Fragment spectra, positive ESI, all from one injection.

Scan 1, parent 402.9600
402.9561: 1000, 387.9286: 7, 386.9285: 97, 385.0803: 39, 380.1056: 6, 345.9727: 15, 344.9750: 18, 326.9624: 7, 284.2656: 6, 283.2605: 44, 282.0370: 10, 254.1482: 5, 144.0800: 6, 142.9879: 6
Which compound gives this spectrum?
Reads as inorganic or metal-containing ion. This scan alone may not settle the call. (p = 0.78). Retention 184 s.

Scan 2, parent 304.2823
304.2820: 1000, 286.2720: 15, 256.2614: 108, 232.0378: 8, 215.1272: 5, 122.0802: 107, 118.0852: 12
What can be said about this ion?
[M+H]+ of C17H37NO3; a weak lead is N,N-bis(2-hydroxyethyl)tridecan-1-amine oxide, CCCCCCCCCCCCC[N+]([O-])(CCO)CCO or something close to it. Class: Organonitrogen compounds. (p = 0.52). Retention 107 s.
Assigned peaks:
118.0852 = C5H12NO2+ (loss of C12H26O)
122.0802 = C4H12NO3+ (loss of C13H26)
256.2614 = C16H34NO+ (loss of CH4O2)
286.2720 = C17H36NO2+ (loss of H2O)
304.2820 = C17H38NO3+ precursor
Structure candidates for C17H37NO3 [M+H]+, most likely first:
39% N,N-bis(2-hydroxyethyl)tridecan-1-amine oxide, CCCCCCCCCCCCC[N+]([O-])(CCO)CCO
61% something else

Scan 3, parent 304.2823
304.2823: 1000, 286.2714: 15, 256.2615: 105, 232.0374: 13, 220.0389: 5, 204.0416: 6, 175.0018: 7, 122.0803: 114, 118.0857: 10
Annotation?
[M+H]+ of C17H37NO3; a weak lead is N,N-bis(2-hydroxyethyl)tridecan-1-amine oxide, CCCCCCCCCCCCC[N+]([O-])(CCO)CCO or something close to it. Class: Organonitrogen compounds. (p = 0.66). Retention 170 s.
Assigned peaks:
118.0857 = C5H12NO2+ (loss of C12H26O)
122.0803 = C4H12NO3+ (loss of C13H26)
256.2615 = C16H34NO+ (loss of CH4O2)
286.2714 = C17H36NO2+ (loss of H2O)
304.2823 = C17H38NO3+ precursor
Structure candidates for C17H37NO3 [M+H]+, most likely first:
66% N,N-bis(2-hydroxyethyl)tridecan-1-amine oxide, CCCCCCCCCCCCC[N+]([O-])(CCO)CCO
3% CC(C)CCCCCCCCCC[N+]([O-])(CCO)CCO (in silico)
31% something else

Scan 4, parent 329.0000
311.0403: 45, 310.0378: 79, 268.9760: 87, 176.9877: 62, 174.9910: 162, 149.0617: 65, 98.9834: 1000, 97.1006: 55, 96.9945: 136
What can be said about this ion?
[M+K]+ of C10H14N2O4S2; a weak lead is sultiame, NS(=O)(=O)c1ccc(N2CCCCS2(=O)=O)cc1 or something close to it. (p = 0.50). Retention 118 s.
Assigned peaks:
96.9945 = CH5O3S+
97.1006 = C7H13+
98.9834 = C2H4KO2+
149.0617 = C6H13O2S+ (loss of C4HKN2O2S)
176.9877 = C6H6KN2S+ (loss of C4H8O4S)
Structure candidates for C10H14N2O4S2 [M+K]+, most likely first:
43% sultiame, NS(=O)(=O)c1ccc(N2CCCCS2(=O)=O)cc1
57% something else

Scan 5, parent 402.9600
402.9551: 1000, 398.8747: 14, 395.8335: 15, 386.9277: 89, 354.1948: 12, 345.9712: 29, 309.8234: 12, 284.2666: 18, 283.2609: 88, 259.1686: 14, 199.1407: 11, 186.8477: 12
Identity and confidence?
Reads as inorganic or metal-containing ion. This scan alone may not settle the call. (p = 0.78). Retention 121 s.

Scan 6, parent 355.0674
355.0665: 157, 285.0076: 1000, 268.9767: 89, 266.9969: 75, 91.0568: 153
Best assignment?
Reads as siloxane background ion. (p = 0.95). Retention 193 s.

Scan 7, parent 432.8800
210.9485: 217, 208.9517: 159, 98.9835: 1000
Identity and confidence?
Reads as inorganic or metal-containing ion. (p = 0.80). Retention 223 s.

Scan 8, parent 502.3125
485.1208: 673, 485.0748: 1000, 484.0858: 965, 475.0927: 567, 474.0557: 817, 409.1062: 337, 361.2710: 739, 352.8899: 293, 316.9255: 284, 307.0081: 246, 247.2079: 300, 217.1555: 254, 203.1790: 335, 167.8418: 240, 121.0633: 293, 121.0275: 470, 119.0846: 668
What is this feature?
Best ion formula, uncertain: C29H44NO6+. This scan alone may not settle the call. Retention 168 s.

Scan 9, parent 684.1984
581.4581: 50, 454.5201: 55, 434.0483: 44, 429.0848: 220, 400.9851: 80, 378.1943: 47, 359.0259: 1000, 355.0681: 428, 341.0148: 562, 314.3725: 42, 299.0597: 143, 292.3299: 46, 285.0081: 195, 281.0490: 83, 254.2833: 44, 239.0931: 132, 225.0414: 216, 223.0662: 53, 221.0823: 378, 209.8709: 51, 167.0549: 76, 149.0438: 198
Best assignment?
Reads as siloxane background ion. (p = 0.95). Retention 149 s.

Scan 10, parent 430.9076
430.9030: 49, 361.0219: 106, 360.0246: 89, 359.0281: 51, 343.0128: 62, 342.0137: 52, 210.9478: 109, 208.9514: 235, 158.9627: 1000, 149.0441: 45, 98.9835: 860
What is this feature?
Reads as metal adduct ion. (p = 0.62). Retention 221 s.

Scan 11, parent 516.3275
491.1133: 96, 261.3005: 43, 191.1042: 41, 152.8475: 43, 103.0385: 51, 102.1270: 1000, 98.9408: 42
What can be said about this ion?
Best ion formula, uncertain: C30H46NO6+. (p = 0.51). Retention 187 s.
Assigned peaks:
102.1270 = C6H16N+
103.0385 = C4H7O3+
191.1042 = C12H15O2+

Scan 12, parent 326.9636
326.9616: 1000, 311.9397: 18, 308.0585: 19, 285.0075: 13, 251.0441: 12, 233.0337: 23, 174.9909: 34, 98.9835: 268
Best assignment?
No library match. Tentative formulas, best first: C8H9O10P2+ (score 0.08, explains 40%). Retention 181 s.

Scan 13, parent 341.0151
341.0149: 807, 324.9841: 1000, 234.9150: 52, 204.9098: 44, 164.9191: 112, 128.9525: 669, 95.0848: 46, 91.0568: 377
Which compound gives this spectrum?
Reads as inorganic or metal-containing ion. (p = 0.80). Retention 224 s.

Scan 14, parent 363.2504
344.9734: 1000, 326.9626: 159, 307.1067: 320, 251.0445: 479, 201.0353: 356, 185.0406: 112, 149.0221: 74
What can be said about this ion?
Best ion formula, uncertain: C22H35O4+. Some main peaks are unassigned, so the spectrum may be mixed. Retention 208 s.

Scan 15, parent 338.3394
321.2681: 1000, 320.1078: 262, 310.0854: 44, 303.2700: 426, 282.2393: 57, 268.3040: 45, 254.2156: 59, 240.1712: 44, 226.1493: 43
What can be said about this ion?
Composition C22H44NO+; not identified further. This scan alone may not settle the call. Some main peaks are unassigned, so the spectrum may be mixed. Retention 159 s.

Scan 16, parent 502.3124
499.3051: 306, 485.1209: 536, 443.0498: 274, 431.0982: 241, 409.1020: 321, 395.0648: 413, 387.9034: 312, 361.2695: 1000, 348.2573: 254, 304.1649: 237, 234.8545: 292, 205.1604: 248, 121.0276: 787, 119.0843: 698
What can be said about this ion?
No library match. Tentative formulas, best first: C29H44NO6+ (score 0.14, explains 36%). By mass alone: 119.0843 C9H11+. Retention 105 s.

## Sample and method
Species: Homo sapiens
Instrument: LTQ Orbitrap Velos
Preparation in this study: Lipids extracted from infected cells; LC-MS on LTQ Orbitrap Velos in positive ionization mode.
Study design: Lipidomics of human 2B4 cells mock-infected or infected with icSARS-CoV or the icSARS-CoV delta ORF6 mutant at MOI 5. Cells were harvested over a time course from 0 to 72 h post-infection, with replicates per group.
Sample: strain: 2B4; treatment: mock infection; time: 0 h post-infection; dose: MOI 5; method: lipidomics, positive ionization, LTQ Orbitrap Velos; material: cells
Dataset: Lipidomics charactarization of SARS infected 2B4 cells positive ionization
Tags: proteomics
